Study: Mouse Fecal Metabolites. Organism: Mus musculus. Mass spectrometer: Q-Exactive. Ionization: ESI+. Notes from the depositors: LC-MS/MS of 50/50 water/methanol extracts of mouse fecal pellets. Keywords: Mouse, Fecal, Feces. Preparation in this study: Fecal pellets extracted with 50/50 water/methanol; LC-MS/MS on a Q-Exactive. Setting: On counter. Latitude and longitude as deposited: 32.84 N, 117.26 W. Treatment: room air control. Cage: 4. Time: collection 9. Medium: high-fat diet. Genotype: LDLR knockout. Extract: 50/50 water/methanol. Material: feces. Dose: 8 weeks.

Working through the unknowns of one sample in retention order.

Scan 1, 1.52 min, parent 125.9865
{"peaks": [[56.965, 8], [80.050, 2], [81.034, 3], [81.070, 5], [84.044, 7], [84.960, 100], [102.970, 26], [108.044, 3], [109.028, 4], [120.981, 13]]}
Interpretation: Likely calcium adduct ion: CaC3H4NO2+.

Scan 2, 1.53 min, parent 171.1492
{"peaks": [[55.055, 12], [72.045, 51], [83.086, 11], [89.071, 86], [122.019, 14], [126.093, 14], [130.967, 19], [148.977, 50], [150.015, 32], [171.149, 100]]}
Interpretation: Tentatively 3-Cyclohexyl-1,1-dimethylurea, CN(C)C(=O)NC1CCCCC1 (C9H18N2O, [M+H]+).
Peak assignments: m/z 55.055 C4H7+ (loss of C5H12N2O); m/z 72.045 C3H6NO+ (loss of C6H13N); m/z 83.086 C6H11+ (loss of C3H8N2O); m/z 89.071 C3H9N2O+ (loss of C6H10); m/z 171.149 C9H19N2O+ precursor
Candidates for C9H18N2O [M+H]+, with the chance of each: 3-Cyclohexyl-1,1-dimethylurea, CN(C)C(=O)NC1CCCCC1 0.60; not listed 0.40

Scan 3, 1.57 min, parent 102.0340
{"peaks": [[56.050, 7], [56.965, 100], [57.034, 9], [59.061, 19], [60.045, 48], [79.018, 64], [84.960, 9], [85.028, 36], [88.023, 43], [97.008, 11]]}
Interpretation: Unassigned.

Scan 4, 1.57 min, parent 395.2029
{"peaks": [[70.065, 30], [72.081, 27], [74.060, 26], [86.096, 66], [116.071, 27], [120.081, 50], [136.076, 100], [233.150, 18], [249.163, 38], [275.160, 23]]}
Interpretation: Ion formula probably C16H31N2O9+.
Peak assignments: m/z 70.065 C4H8N+; m/z 72.081 C4H10N+; m/z 74.060 C3H8NO+; m/z 86.096 C5H12N+; m/z 116.071 C5H10NO2+; m/z 120.081 C8H10N+; m/z 136.076 C8H10NO+; m/z 233.150 C10H21N2O4+ (loss of C6H10O5); m/z 275.160 C12H23N2O5+ (loss of C4H8O4)

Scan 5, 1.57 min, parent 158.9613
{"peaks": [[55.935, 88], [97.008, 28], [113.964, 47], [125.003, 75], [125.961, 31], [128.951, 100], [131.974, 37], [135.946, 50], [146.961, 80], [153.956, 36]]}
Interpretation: Likely inorganic or metal-containing ion.

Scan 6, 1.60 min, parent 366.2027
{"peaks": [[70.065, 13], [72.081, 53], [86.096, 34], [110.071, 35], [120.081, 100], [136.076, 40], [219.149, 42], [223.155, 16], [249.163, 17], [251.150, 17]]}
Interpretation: [M+H]+ of C18H27N3O5; a weak lead is Val-Phe-Thr, CC(C)C(N)C(=O)NC(Cc1ccccc1)C(=O)NC(C(=O)O)C(C)O or something close to it.
Peak assignments: m/z 70.065 C4H8N+; m/z 72.081 C4H10N+; m/z 86.096 C5H12N+; m/z 110.071 C5H8N3+; m/z 120.081 C8H10N+; m/z 136.076 C8H10NO+; m/z 219.149 C13H19N2O+ (loss of C5H9NO4); m/z 223.155 C10H23O5+ (loss of C8H5N3); m/z 251.150 C14H21NO3+•
Candidates for C18H27N3O5 [M+H]+, with the chance of each: Val-Phe-Thr, CC(C)C(N)C(=O)NC(Cc1ccccc1)C(=O)NC(C(=O)O)C(C)O 0.69; not listed 0.31

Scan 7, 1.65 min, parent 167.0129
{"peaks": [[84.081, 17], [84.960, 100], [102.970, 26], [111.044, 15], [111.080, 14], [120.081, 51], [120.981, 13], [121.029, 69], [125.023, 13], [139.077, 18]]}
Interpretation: Likely inorganic or metal-containing ion. A better scan would help confirm this.

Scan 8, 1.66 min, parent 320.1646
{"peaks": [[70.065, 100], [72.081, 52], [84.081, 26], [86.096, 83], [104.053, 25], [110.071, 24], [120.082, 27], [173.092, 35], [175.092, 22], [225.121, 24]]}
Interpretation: Likely formula C13H25N3O4S ([M+H]+, ion C13H26N3O4S+). A better scan would help confirm this.
Peak assignments: m/z 70.065 C4H8N+; m/z 72.081 C4H10N+; m/z 84.081 C5H10N+; m/z 86.096 C5H12N+; m/z 104.053 C4H10NS+; m/z 110.071 C5H8N3+; m/z 173.092 C7H13N2O3+ (loss of C6H13NOS)
Candidates for C13H25N3O4S [M+H]+, with the chance of each: Gly-Ile-Met, CCC(C)C(NC(=O)CN)C(=O)NC(CCSC)C(=O)O 0.13; not listed 0.87

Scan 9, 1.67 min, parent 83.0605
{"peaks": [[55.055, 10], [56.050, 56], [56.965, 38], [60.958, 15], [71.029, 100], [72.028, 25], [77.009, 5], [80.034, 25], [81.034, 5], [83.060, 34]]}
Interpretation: Ion formula probably C4H7N2+. This spectrum alone may not be enough to confirm it. Some main peaks are unassigned, so the spectrum may be mixed.

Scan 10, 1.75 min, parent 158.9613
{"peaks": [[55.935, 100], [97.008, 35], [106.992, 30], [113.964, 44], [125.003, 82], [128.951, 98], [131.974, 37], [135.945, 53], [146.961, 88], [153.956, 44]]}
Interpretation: Likely inorganic or metal-containing ion.

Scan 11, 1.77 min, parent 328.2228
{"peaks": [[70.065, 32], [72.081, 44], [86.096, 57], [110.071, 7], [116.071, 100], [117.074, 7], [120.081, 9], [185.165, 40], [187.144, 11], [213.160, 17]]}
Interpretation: [M+H]+ of C16H29N3O4; a weak lead is Leu-Val-Pro, CC(C)CC(N)C(=O)NC(C(=O)N1CCCC1C(=O)O)C(C)C or something close to it. Likely class: Carboxylic acids and derivatives.
Peak assignments: m/z 70.065 C4H8N+; m/z 72.081 C4H10N+; m/z 86.096 C5H12N+; m/z 110.071 C5H8N3+; m/z 116.071 C5H10NO2+; m/z 120.081 C8H10N+; m/z 185.165 C10H21N2O+ (loss of C6H9NO3); m/z 187.144 C9H19N2O2+ (loss of C7H11NO2); m/z 213.160 C11H21N2O2+ (loss of C5H9NO2)
Candidates for C16H29N3O4 [M+H]+, with the chance of each: Ile-Val-Pro, CCC(C)C(N)C(=O)NC(C(=O)N1CCCC1C(=O)O)C(C)C 0.10; Val-Ile-Pro, CCC(C)C(NC(=O)C(N)C(C)C)C(=O)N1CCCC1C(=O)O 0.08; Leu-Val-Pro, CC(C)CC(N)C(=O)NC(C(=O)N1CCCC1C(=O)O)C(C)C 0.06; Val-Leu-Pro, CC(C)CC(NC(=O)C(N)C(C)C)C(=O)N1CCCC1C(=O)O 0.04; not listed 0.72

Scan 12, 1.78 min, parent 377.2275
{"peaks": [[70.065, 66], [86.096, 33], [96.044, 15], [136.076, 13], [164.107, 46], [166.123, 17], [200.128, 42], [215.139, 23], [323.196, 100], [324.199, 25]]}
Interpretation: Likely formula C17H32N2O7 ([M+H]+, ion C17H33N2O7+).
Peak assignments: m/z 70.065 C4H8N+; m/z 86.096 C5H12N+; m/z 96.044 C5H6NO+; m/z 136.076 C8H10NO+; m/z 164.107 C10H14NO+; m/z 166.123 C10H16NO+; m/z 200.128 C10H18NO3+ (loss of C7H15NO4); m/z 215.139 C10H19N2O3+ (loss of C7H14O4); m/z 323.196 C17H27N2O4+ (loss of 3 H2O)

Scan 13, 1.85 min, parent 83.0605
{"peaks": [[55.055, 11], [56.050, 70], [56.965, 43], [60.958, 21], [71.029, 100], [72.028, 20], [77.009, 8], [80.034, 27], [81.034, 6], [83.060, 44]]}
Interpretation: Ion formula C4H7N2+; adduct and structure open. A better scan would help confirm this. Some main peaks are unassigned, so the spectrum may be mixed.

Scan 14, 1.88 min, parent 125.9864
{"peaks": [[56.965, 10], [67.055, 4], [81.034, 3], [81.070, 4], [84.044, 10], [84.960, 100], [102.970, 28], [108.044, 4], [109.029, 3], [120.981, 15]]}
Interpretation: Likely calcium adduct ion: CaC3H4NO2+.

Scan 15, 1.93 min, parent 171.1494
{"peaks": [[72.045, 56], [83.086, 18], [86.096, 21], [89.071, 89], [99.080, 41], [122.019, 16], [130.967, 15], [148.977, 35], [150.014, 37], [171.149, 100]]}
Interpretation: Tentatively 3-Cyclohexyl-1,1-dimethylurea, CN(C)C(=O)NC1CCCCC1 (C9H18N2O, [M+H]+).
Peak assignments: m/z 72.045 C3H6NO+ (loss of C6H13N); m/z 83.086 C6H11+ (loss of C3H8N2O); m/z 86.096 C5H12N+ (loss of C4H7NO); m/z 89.071 C3H9N2O+ (loss of C6H10); m/z 99.080 C6H11O+ (loss of C3H8N2); m/z 171.149 C9H19N2O+ precursor
Candidates for C9H18N2O [M+H]+, with the chance of each: 3-Cyclohexyl-1,1-dimethylurea, CN(C)C(=O)NC1CCCCC1 0.60; not listed 0.40

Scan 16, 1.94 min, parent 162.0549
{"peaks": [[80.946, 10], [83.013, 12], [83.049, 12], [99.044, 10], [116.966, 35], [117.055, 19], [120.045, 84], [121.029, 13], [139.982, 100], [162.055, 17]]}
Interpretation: Ion formula C9H8NO2+; adduct and structure open. Some main peaks are unassigned, so the spectrum may be mixed.

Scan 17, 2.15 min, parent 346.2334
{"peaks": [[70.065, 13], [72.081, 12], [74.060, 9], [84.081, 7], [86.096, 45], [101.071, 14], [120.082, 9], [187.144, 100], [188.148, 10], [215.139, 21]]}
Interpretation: [M+H]+ of C16H31N3O5; a weak lead is Thr-Leu-Ile, CCC(C)C(NC(=O)C(CC(C)C)NC(=O)C(N)C(C)O)C(=O)O or something close to it. Likely class: Polypeptides.
Peak assignments: m/z 70.065 C4H8N+; m/z 72.081 C4H10N+; m/z 74.060 C3H8NO+; m/z 84.081 C5H10N+; m/z 86.096 C5H12N+; m/z 101.071 C4H9N2O+; m/z 187.144 C9H19N2O2+ (loss of C7H13NO3); m/z 215.139 C10H19N2O3+ (loss of C6H13NO2)
Candidates for C16H31N3O5 [M+H]+, with the chance of each: Thr-Ile-Ile, CCC(C)C(NC(=O)C(NC(=O)C(N)C(C)O)C(C)CC)C(=O)O 0.13; Thr-Ile-Leu, CCC(C)C(NC(=O)C(N)C(C)O)C(=O)NC(CC(C)C)C(=O)O 0.07; Thr-Leu-Ile, CCC(C)C(NC(=O)C(CC(C)C)NC(=O)C(N)C(C)O)C(=O)O 0.05; not listed 0.75

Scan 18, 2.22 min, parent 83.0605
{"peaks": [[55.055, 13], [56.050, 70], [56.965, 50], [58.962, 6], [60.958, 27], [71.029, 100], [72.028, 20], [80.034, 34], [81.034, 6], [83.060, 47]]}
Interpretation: Ion formula C4H7N2+; adduct and structure open. A better scan would help confirm this. Some main peaks are unassigned, so the spectrum may be mixed.

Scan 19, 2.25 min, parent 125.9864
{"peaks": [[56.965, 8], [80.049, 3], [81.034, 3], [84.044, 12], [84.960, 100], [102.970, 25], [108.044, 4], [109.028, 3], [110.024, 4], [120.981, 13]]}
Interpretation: Likely calcium adduct ion: CaC3H4NO2+.

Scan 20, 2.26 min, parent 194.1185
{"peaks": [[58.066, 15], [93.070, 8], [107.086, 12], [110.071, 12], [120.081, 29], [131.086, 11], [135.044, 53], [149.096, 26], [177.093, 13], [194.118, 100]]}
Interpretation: Likely formula C11H15NO2 ([M+H]+, ion C11H16NO2+).
Peak assignments: m/z 58.066 C3H8N+ (loss of C8H8O2); m/z 93.070 C7H9+ (loss of C4H7NO2); m/z 107.086 C8H11+ (loss of C3H5NO2); m/z 120.081 C8H10N+ (loss of C3H6O2); m/z 131.086 C10H11+ (loss of CH5NO2); m/z 135.044 C8H7O2+ (loss of C3H9N); m/z 149.096 C10H13O+ (loss of CH3NO); m/z 194.118 C11H16NO2+ precursor

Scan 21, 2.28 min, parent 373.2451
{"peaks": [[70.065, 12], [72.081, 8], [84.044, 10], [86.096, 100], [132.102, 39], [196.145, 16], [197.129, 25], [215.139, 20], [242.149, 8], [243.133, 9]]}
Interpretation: [M+H]+ of C17H32N4O5; a weak lead is Gln-Leu-Ile, CCC(C)C(NC(=O)C(CC(C)C)NC(=O)C(N)CCC(N)=O)C(=O)O or something close to it. Likely class: Carboxylic acids and derivatives.
Peak assignments: m/z 70.065 C4H8N+; m/z 72.081 C4H10N+; m/z 84.044 C4H6NO+; m/z 86.096 C5H12N+; m/z 132.102 C6H14NO2+; m/z 196.145 C10H18N3O+ (loss of C7H15NO4); m/z 197.129 C10H17N2O2+ (loss of C7H16N2O3); m/z 215.139 C10H19N2O3+ (loss of C7H14N2O2); m/z 242.149 C11H20N3O3+ (loss of C6H13NO2); m/z 243.133 C11H19N2O4+ (loss of C6H14N2O)

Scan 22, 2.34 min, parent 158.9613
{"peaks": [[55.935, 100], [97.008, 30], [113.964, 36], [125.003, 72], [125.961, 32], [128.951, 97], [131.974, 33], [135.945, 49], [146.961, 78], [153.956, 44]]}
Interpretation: Likely inorganic or metal-containing ion.

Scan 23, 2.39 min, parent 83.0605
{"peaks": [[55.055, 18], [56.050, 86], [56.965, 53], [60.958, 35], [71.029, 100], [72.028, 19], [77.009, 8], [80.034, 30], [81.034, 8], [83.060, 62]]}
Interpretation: Ion formula C4H7N2+; adduct and structure open. A better scan would help confirm this. Some main peaks are unassigned, so the spectrum may be mixed.

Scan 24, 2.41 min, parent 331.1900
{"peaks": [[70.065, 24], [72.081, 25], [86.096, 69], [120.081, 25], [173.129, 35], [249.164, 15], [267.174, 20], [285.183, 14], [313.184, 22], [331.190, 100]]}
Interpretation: Precursor loses CH2O2 to 285.183, CH2O2 + H2O to 267.174. By mass alone: 120.081 C8H10N+, 86.096 C5H12N+, 72.081 C4H10N+, 70.065 C4H8N+.

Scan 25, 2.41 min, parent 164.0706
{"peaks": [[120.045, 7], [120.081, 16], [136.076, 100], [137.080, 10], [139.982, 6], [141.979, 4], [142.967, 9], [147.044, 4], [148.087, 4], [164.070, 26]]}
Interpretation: [M+H-H2O]+ of C9H11NO3; a weak lead is Tyrosine, NC(Cc1ccc(O)cc1)C(=O)O or something close to it.
Peak assignments: m/z 120.045 C7H6NO+ (loss of C2H4O); m/z 120.081 C8H10N+ (loss of CO2); m/z 136.076 C8H10NO+ (loss of CO); m/z 147.044 C9H7O2+ (loss of NH3); m/z 164.070 C9H10NO2+ precursor
Candidates for C9H11NO3 [M+H-H2O]+, with the chance of each: Tyrosine, NC(Cc1ccc(O)cc1)C(=O)O 0.07; 3-Hydroxyphenylalanine, NC(Cc1cccc(O)c1)C(=O)O 0.03; not listed 0.90

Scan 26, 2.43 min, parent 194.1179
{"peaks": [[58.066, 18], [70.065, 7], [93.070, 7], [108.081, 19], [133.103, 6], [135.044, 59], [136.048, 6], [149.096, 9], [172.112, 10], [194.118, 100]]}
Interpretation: Likely formula C11H15NO2 ([M+H]+, ion C11H16NO2+).
Peak assignments: m/z 58.066 C3H8N+ (loss of C8H8O2); m/z 70.065 C4H8N+ (loss of C7H8O2); m/z 93.070 C7H9+ (loss of C4H7NO2); m/z 108.081 C7H10N+ (loss of C4H6O2); m/z 135.044 C8H7O2+ (loss of C3H9N); m/z 149.096 C10H13O+ (loss of CH3NO); m/z 194.118 C11H16NO2+ precursor

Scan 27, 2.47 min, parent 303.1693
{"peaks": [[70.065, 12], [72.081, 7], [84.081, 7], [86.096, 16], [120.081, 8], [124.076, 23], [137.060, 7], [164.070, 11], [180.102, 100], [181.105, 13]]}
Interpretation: Likely formula C17H22N2O3 ([M+H]+, ion C17H23N2O3+). A better scan would help confirm this.
Peak assignments: m/z 70.065 C4H8N+; m/z 72.081 C4H10N+; m/z 84.081 C5H10N+; m/z 86.096 C5H12N+; m/z 120.081 C8H10N+ (loss of C9H13NO3); m/z 124.076 C7H10NO+ (loss of C10H13NO2); m/z 137.060 C8H9O2+ (loss of C9H14N2O); m/z 164.070 C9H10NO2+ (loss of C8H13NO); m/z 180.102 C10H14NO2+ (loss of C7H9NO)

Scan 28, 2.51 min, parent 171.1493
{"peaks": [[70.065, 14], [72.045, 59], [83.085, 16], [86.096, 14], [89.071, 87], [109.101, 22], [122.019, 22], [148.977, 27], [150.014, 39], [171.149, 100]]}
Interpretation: Tentatively 3-Cyclohexyl-1,1-dimethylurea, CN(C)C(=O)NC1CCCCC1 (C9H18N2O, [M+H]+).
Peak assignments: m/z 70.065 C4H8N+ (loss of C5H11NO); m/z 72.045 C3H6NO+ (loss of C6H13N); m/z 83.085 C6H11+ (loss of C3H8N2O); m/z 86.096 C5H12N+ (loss of C4H7NO); m/z 89.071 C3H9N2O+ (loss of C6H10); m/z 109.101 C8H13+ (loss of CH6N2O); m/z 171.149 C9H19N2O+ precursor
Candidates for C9H18N2O [M+H]+, with the chance of each: 3-Cyclohexyl-1,1-dimethylurea, CN(C)C(=O)NC1CCCCC1 0.61; not listed 0.39

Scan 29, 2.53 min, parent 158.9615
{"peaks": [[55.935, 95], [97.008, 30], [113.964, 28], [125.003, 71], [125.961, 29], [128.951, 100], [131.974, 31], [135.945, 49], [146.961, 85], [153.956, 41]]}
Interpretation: Likely inorganic or metal-containing ion.

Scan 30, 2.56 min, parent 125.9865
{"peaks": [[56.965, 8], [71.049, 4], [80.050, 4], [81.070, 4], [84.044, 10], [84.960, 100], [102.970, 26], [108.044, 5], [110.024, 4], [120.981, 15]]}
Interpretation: Likely calcium adduct ion: CaC3H4NO2+.
